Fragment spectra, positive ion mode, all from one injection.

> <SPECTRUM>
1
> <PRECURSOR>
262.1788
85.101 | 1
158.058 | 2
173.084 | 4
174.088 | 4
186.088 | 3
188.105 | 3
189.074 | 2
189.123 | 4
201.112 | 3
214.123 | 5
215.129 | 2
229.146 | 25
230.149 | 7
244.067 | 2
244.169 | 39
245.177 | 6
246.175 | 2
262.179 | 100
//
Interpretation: Composition C16H24NO2+; not identified further. This scan alone may not settle the call. RT 335 s.

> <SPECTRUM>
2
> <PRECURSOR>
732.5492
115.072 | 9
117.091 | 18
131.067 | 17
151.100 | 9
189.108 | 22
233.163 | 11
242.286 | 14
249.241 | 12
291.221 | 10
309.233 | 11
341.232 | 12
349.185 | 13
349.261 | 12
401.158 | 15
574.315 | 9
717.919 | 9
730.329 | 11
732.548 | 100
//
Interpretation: Ion formula probably C36H78NO13+. This scan alone may not settle the call. RT 332 s.

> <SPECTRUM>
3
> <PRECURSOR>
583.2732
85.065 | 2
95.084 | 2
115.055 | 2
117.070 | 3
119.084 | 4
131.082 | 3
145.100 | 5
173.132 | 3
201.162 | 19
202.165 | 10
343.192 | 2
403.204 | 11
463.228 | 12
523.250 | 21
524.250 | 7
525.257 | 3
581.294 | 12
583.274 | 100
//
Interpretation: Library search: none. No confident formula. Mass differences fit C2H4O2 to 523.250. Small ions: 173.132 C13H17+, 145.100 C11H13+, 117.070 C9H9+, 85.065 C5H9O+. RT 336 s.

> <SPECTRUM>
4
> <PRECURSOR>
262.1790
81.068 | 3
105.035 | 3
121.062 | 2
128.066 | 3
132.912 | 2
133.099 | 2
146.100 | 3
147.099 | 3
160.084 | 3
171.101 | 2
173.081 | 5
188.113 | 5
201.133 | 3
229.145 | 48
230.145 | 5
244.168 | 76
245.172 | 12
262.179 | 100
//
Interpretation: Ion formula probably C16H24NO2+. This scan alone may not settle the call. RT 336 s.
Peaks: 244.168: C16H22NO+ (loss of H2O); 262.179: precursor

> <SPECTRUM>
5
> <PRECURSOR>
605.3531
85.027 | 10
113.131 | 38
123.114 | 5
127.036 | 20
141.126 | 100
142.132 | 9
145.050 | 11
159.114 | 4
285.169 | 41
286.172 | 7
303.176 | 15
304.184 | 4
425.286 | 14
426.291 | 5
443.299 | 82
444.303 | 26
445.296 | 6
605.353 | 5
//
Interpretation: Ion formula probably C30H53O12+. RT 329 s.
Peaks: 85.027: C4H5O2+; 113.131: C8H17+; 141.126: C9H17O+; 285.169: C15H25O5+; 303.176: C15H27O6+; 425.286: C24H41O6+; 443.299: C24H43O7+; 605.353: precursor

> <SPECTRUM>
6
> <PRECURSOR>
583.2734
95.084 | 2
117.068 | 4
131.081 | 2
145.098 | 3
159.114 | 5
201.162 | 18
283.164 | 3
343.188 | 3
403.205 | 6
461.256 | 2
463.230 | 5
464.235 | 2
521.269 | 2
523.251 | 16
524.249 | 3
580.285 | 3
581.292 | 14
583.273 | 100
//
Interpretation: Ion formula probably C27H44NaO12+. This scan alone may not settle the call. RT 335 s.
Peaks: 95.084: C7H11+; 117.068: C9H9+; 201.162: C15H21+; 283.164: C17H24NaO2+; 343.188: C19H28NaO4+; 403.205: C21H32NaO6+; 461.256: C19H41O12+; 521.269: C26H42NaO9+ (loss of CH2O3); 583.273: precursor

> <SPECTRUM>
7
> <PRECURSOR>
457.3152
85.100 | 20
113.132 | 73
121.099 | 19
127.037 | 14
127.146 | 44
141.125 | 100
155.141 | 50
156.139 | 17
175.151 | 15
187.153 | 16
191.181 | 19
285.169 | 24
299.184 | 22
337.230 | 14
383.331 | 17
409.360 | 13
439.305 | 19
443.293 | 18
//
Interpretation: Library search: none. Ranked ion formulas (unconfirmed): C24H46N2O4P+, score 0.32; C26H41N4O3+, score 0.12. Mass differences fit H2O to 439.305. Small ions: 127.146 C9H19+, 113.132 C8H17+, 85.100 C6H13+. RT 339 s.

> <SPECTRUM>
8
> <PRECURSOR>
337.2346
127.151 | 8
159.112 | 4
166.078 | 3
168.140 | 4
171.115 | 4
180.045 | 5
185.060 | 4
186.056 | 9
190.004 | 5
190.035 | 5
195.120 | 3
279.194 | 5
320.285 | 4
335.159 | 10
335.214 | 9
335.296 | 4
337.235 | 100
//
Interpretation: Composition C20H33O4+; not identified further. This scan alone may not settle the call. RT 330 s.

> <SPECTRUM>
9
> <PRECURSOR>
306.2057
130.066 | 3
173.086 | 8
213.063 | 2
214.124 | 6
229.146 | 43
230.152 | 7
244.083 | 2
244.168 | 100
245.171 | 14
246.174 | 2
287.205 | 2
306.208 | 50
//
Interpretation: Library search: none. Ranked ion formulas (unconfirmed): C18H28NO3+, score 0.67. Top candidate: [M+H]+ of C18H27NO3. RT 336 s.

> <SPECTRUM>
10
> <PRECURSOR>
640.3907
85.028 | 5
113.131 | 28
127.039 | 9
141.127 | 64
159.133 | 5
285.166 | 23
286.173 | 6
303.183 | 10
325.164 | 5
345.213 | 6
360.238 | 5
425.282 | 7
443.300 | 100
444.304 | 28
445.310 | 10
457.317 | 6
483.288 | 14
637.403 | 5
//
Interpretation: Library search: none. No confident formula. Small ions: 141.127 C9H17O+, 113.131 C8H17+. RT 329 s.

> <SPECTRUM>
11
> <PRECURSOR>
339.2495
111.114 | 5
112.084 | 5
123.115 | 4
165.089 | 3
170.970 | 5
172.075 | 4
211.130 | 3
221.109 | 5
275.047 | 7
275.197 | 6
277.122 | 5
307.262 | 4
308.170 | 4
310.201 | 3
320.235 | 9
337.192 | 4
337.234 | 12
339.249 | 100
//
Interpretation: Ion formula probably C18H36NaO4+. This scan alone may not settle the call. RT 335 s.

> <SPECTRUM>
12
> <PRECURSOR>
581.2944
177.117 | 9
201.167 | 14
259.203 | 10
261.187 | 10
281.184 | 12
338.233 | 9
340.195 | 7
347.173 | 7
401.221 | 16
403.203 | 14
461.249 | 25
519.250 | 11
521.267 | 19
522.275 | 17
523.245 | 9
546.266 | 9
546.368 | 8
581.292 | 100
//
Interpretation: Ion formula probably C28H46NaO11+. This scan alone may not settle the call. RT 332 s.

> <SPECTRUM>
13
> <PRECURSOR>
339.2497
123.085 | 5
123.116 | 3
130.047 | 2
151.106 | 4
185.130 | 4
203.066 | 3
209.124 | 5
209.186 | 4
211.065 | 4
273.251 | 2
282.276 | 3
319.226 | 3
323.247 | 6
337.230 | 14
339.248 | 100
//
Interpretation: Ion formula probably C18H36NaO4+. This scan alone may not settle the call. RT 334 s.

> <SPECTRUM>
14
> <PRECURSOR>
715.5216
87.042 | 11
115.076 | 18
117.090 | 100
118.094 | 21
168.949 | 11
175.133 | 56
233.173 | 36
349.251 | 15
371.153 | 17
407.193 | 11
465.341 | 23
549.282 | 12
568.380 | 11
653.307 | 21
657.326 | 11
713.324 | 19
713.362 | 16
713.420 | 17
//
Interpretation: [M+H]+ of C36H74O13; a weak lead is PPG (12), CC(O)COC(C)COC(C)COC(C)COC(C)COC(C)COC(C)COC(C)COC(C)COC(C)COC(C)COC(C)CO or something close to it. This scan alone may not settle the call. RT 332 s.
Peaks: 117.090: C6H13O2+; 175.133: C9H19O3+; 233.173: C12H25O4+; 349.251: C25H33O+; 371.153: C14H27O11+; 465.341: C24H49O8+
Structure candidates for C36H74O13 [M+H]+, most likely first: PPG (12), CC(O)COC(C)COC(C)COC(C)COC(C)COC(C)COC(C)COC(C)COC(C)COC(C)COC(C)COC(C)CO: 35%; other: 65%

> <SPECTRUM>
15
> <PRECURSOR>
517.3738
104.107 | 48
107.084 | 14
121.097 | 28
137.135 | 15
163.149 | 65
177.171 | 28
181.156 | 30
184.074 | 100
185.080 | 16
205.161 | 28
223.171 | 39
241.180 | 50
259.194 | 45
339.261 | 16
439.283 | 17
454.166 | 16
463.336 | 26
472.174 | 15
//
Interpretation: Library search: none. No confident formula. Small ions: 104.107 C5H14NO+. Possible markers: 104.107 (choline). RT 339 s.

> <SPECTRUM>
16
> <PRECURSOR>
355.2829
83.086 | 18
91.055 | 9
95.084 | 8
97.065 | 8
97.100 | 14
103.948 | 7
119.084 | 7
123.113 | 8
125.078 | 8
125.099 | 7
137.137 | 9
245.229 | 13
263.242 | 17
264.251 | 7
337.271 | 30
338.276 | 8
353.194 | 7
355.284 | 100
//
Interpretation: Composition C21H39O4+; not identified further. RT 338 s.

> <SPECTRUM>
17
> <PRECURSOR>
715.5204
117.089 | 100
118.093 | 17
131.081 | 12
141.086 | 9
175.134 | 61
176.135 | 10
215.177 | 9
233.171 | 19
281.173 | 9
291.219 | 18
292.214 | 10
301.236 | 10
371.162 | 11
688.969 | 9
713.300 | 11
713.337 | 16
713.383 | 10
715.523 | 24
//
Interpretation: Ion formula probably C36H75O13+. RT 334 s.

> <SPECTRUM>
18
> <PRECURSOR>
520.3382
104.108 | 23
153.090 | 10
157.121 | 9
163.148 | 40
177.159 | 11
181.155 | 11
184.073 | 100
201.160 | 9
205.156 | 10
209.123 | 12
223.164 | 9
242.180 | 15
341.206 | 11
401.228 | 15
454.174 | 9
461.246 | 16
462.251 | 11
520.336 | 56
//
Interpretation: Tentatively the lipid LPC 18:2 (C26H50NO7P, [M+H]+). RT 338 s.
Peaks: 153.090: C9H13O2+; 157.121: C9H17O2+; 163.148: C12H19+; 184.073: C5H15NO4P+; 205.156: C14H21O+; 341.206: C15H34O6P+; 520.336: precursor

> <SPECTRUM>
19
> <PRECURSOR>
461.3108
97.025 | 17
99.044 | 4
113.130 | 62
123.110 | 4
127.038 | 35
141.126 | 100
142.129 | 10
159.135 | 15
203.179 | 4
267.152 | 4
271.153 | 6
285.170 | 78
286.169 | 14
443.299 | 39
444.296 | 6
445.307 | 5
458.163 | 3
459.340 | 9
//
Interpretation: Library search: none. Ranked ion formulas (unconfirmed): C25H41N4O4+, score 0.39. Mass differences fit H2O to 443.299. Small ions: 113.130 C8H17+. RT 336 s.

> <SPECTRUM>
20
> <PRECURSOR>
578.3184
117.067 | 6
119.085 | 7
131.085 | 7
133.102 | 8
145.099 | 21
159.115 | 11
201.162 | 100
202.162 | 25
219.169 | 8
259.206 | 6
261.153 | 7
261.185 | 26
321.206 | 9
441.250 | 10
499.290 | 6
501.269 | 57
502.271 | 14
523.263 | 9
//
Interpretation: Ion formula probably C27H48NO12+. RT 336 s.
Peaks: 119.085: C9H11+; 131.085: C10H11+; 145.099: C11H13+; 159.115: C12H15+; 201.162: C15H21+; 259.206: C18H27O+; 321.206: C19H29O4+; 499.290: C26H43O9+ (loss of CH5NO3); 501.269: C25H41O10+ (loss of C2H7NO2)

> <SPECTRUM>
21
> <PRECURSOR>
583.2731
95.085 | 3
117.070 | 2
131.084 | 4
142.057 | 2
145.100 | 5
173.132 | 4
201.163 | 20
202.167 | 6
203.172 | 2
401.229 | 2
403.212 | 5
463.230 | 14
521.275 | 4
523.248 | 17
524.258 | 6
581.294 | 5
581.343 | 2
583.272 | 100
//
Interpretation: Ion C27H44NaO12+, likely [M+Na]+ of C27H44O12; structure open. RT 337 s.
Peaks: 95.085: C7H11+; 117.070: C9H9+; 131.084: C10H11+; 145.100: C11H13+; 173.132: C13H17+; 201.163: C15H21+; 403.212: C16H35O11+; 523.248: C25H40NaO10+ (loss of C2H4O2); 583.272: precursor

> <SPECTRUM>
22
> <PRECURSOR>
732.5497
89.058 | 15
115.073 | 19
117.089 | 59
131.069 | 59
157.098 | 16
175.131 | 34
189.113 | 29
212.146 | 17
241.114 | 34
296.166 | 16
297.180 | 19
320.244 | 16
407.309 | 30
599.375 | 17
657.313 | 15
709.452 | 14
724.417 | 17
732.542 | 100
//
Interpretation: Ion formula probably C36H78NO13+. This scan alone may not settle the call. RT 333 s.

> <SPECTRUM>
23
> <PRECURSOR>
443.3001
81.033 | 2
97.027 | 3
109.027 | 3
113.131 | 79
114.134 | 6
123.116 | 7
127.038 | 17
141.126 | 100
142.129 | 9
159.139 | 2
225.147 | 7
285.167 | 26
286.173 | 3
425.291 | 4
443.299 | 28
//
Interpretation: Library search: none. Ranked ion formulas (unconfirmed): C24H43O7+, score 0.80; C25H39N4O3+, score 0.19. Top candidate: [M+H]+ of C24H42O7. If C24H43O7+: fragment formulas: 285.167 C15H25O5+, 225.147 C13H21O3+, 141.126 C9H17O+, 127.038 C6H7O3+, 123.116 C9H15+, 113.131 C8H17+. RT 329 s.

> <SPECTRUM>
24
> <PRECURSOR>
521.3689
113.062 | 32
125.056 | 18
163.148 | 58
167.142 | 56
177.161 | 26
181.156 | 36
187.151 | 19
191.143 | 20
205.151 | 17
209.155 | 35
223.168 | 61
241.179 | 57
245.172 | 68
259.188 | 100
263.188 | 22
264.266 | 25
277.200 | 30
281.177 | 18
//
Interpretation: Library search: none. No confident formula. Small ions: 163.148 C12H19+. RT 329 s.

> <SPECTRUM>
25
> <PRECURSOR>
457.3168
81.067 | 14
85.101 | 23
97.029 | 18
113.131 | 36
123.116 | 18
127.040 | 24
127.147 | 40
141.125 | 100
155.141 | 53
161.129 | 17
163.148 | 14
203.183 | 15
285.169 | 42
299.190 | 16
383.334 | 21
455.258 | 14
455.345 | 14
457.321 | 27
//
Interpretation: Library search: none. No confident formula. Small ions: 163.148 C12H19+, 127.147 C9H19+, 123.116 C9H15+, 113.131 C8H17+, 85.101 C6H13+. RT 338 s.

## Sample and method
Source: Homo sapiens
Instrument: maXis impact HD
Preparation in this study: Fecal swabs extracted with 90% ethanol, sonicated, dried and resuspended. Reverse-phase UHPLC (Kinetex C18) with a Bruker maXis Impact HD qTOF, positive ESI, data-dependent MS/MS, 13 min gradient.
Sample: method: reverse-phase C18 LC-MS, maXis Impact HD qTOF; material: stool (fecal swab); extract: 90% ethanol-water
Data set: American Gut Phase 1 - Metabolomics
Tags: human, stool, fecal, metabolome
MassIVE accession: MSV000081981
